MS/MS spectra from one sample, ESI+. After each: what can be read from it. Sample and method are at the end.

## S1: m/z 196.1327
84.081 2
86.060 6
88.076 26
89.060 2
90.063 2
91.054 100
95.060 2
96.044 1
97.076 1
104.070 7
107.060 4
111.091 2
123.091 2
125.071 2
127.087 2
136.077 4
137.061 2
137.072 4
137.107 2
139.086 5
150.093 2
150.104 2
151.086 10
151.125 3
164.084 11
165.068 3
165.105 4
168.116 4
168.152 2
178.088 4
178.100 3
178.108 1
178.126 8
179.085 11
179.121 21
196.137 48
Best ion formula, uncertain: C11H18NO2+. This ion alone may not settle the call. It comes off at 34 s.
Annotated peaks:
- 86.060 C4H8NO+
- 88.076 C4H10NO+
- 91.054 C7H7+
- 104.070 C4H10NO2+ (C7H8 lost)

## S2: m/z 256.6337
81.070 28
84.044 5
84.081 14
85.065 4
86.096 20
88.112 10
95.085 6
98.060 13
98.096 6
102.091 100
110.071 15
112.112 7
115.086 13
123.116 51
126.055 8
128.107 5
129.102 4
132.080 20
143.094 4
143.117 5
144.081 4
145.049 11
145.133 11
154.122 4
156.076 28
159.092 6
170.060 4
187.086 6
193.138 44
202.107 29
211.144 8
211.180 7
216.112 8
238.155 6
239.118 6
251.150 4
No annotation. It comes off at 117 s.

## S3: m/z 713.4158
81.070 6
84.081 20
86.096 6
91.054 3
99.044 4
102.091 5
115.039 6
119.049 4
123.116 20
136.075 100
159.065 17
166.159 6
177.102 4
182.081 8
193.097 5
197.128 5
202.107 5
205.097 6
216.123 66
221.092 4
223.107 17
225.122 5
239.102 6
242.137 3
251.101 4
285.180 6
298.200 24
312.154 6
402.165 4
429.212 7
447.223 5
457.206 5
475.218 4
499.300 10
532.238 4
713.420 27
Fragments with one fitting formula: 166.159 C11H20N+, 136.075 C8H10NO+, 123.116 C9H15+, 115.039 C5H7O3+, 102.091 C5H12NO+, 86.096 C5H12N+, 84.081 C5H10N+, 81.070 C6H9+. Possible markers: 136.075 (tyrosine immonium), 84.081 (lysine or pipecolate immonium). It comes off at 146 s.

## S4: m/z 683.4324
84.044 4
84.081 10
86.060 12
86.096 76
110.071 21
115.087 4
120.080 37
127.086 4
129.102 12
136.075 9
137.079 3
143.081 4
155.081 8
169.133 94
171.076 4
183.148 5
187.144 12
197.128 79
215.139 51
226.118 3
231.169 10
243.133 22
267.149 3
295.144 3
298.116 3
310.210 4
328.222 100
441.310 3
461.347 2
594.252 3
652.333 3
Fragments with one fitting formula: 169.133 C9H17N2O+, 136.075 C8H10NO+, 129.102 C6H13N2O+, 120.080 C8H10N+, 110.071 C5H8N3+, 86.096 C5H12N+, 86.060 C4H8NO+, 84.081 C5H10N+. Possible markers: 120.080 (phenylalanine immonium), 110.071 (histidine immonium), 86.096 (leucine or isoleucine immonium). It comes off at 174 s.

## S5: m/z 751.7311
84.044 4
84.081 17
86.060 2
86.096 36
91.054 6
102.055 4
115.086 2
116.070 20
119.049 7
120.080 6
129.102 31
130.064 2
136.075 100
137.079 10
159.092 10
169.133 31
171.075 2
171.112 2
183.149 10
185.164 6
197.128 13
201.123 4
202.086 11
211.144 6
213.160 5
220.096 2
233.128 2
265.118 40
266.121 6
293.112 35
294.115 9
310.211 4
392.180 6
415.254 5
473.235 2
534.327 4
Fragments with one fitting formula: 169.133 C9H17N2O+, 159.092 C10H11N2+, 136.075 C8H10NO+, 129.102 C6H13N2O+, 120.080 C8H10N+, 116.070 C5H10NO2+, 91.054 C7H7+, 86.096 C5H12N+, 84.081 C5H10N+. Possible markers: 136.075 (tyrosine immonium), 86.096 (leucine or isoleucine immonium), 84.081 (lysine or pipecolate immonium). It comes off at 186 s.

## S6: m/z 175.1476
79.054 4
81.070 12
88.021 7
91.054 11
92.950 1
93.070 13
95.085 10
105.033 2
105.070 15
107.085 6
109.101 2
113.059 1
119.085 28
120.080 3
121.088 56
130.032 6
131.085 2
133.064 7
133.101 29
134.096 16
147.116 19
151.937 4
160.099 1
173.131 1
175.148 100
The ion is C13H19+. It comes off at 226 s.
Annotated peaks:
- 79.054 C6H7+ (C7H12 lost)
- 81.070 C6H9+ (C7H10 lost)
- 91.054 C7H7+ (C6H12 lost)
- 93.070 C7H9+ (C6H10 lost)
- 95.085 C7H11+ (C6H8 lost)
- 105.070 C8H9+ (C5H10 lost)
- 107.085 C8H11+ (C5H8 lost)
- 119.085 C9H11+ (C4H8 lost)
- 133.101 C10H13+ (C3H6 lost)
- 147.116 C11H15+ (C2H4 lost)
- 175.148 precursor

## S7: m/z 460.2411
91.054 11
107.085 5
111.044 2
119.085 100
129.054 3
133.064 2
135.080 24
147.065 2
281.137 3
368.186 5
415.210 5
Fragments with one fitting formula: 119.085 C9H11+, 107.085 C8H11+, 91.054 C7H7+. It comes off at 271 s.

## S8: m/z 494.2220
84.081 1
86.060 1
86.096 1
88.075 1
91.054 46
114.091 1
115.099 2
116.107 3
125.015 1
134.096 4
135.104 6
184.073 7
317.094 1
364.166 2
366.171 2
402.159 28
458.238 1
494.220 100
Fragments with one fitting formula: 134.096 C9H12N+, 116.107 C6H14NO+, 91.054 C7H7+. Possible markers: 91.054 (benzyl or tropylium). It comes off at 277 s.

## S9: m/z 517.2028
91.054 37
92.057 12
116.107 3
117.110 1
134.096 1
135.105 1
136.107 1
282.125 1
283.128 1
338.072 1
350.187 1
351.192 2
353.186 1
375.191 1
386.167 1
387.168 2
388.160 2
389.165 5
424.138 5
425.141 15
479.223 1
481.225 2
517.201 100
Fragments with one fitting formula: 116.107 C6H14NO+, 91.054 C7H7+. Possible markers: 91.054 (benzyl or tropylium). It comes off at 291 s.

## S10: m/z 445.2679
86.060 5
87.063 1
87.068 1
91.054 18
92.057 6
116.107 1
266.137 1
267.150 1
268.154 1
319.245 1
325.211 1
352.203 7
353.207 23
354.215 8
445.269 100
Tentative formulas, best first: C25H37N2O5+ (93% of fragment height). Under C25H37N2O5+: main product ions: 353.207 C18H29N2O5+, 91.054 C7H7+, 86.060 C4H8NO+. It comes off at 302 s.

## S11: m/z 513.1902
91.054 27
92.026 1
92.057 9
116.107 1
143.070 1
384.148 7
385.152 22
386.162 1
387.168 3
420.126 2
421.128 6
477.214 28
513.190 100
Neutral losses: HCl to 477.214, C5H7NO3 to 384.148. Fragments with one fitting formula: 91.054 C7H7+. Possible markers: 91.054 (benzyl or tropylium). It comes off at 303 s.

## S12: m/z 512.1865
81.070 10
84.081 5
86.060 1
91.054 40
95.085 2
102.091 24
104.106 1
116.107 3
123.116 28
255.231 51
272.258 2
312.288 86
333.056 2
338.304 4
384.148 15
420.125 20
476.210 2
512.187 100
Fragments with one fitting formula: 123.116 C9H15+, 102.091 C5H12NO+, 91.054 C7H7+, 84.081 C5H10N+, 81.070 C6H9+. Possible markers: 91.054 (benzyl or tropylium). It comes off at 317 s.

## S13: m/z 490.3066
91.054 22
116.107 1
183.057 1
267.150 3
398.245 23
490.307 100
Fragments with one fitting formula: 116.107 C6H14NO+, 91.054 C7H7+. Possible markers: 91.054 (benzyl or tropylium). Tentative formulas, best first: C28H45NO4P+ (100% of fragment height). It comes off at 318 s.

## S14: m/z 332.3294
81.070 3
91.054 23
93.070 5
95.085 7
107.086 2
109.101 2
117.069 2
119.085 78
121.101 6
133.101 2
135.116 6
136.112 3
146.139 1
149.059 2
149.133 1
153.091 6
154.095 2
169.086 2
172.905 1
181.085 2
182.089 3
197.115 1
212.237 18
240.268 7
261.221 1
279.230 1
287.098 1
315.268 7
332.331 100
[M]+ of C23H42N; a weak lead is dodecyl-[(4-ethylphenyl)methyl]-dimethylazanium, CCCCCCCCCCCC[N+](C)(C)Cc1ccc(CC)cc1 or something close to it. Class: Benzene and substituted derivatives. It comes off at 321 s.
Possible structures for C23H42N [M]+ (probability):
- dodecyl-[(4-ethylphenyl)methyl]-dimethylazanium, CCCCCCCCCCCC[N+](C)(C)Cc1ccc(CC)cc1, p=0.66
- something else, p=0.34
Annotated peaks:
- 91.054 C7H7+
- 93.070 C7H9+
- 95.085 C7H11+
- 119.085 C9H11+
- 121.101 C9H13+
- 135.116 C10H15+
- 212.237 C14H30N+
- 240.268 C16H34N+ (C7H8 lost)
- 332.331 precursor

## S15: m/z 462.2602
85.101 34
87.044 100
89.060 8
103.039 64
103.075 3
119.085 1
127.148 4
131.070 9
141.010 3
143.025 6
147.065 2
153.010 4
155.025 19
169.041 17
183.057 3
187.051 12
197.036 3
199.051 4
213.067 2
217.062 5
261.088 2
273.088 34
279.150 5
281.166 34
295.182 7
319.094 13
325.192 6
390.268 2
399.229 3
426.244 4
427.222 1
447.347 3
Best ion formula, uncertain: C23H41ClNO6+. It comes off at 348 s.
Possible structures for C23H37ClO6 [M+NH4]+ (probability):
- CCCCCCC(C)(C)c1ccc(OCCOCCOCCOCC(=O)O)c(Cl)c1 (in silico), p=0.11
- something else, p=0.89
Annotated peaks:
- 85.101 C6H13+
- 87.044 C4H7O2+
- 103.039 C4H7O3+
- 127.148 C9H19+
- 131.070 C6H11O3+
- 143.025 C7H8ClO+
- 155.025 C8H8ClO+
- 169.041 C9H10ClO+
- 187.051 C9H12ClO2+
- 199.051 C10H12ClO2+
- 217.062 C10H14ClO3+
- 273.088 C13H18ClO4+
- 281.166 C17H26ClO+
- 295.182 C18H28ClO+
- 319.094 C14H20ClO6+
- 325.192 C19H30ClO2+

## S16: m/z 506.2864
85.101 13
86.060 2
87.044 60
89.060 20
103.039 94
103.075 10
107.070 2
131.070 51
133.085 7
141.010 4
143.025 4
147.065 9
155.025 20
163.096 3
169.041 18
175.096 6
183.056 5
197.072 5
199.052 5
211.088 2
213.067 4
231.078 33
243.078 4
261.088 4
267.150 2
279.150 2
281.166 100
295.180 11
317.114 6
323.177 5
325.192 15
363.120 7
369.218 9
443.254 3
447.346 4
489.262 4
Fragments with one fitting formula: 131.070 C6H11O3+, 103.039 C4H7O3+, 89.060 C4H9O2+, 87.044 C4H7O2+, 85.101 C6H13+. Possible markers: 89.060 (polyethylene glycol unit). Tentative formulas, best first: C24H45NO8P+ (98% of fragment height). It comes off at 349 s.

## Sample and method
Sample origin: Homo sapiens
Instrument: Q Exactive
Preparation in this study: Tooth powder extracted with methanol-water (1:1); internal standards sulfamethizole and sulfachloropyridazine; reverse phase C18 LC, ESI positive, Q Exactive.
Run details: clinical group: no disease reported; method: C18 reverse phase, ESI positive, Q Exactive; material: tooth powder; extract: methanol-water (1:1)
Dataset: phase2 1000 teeth
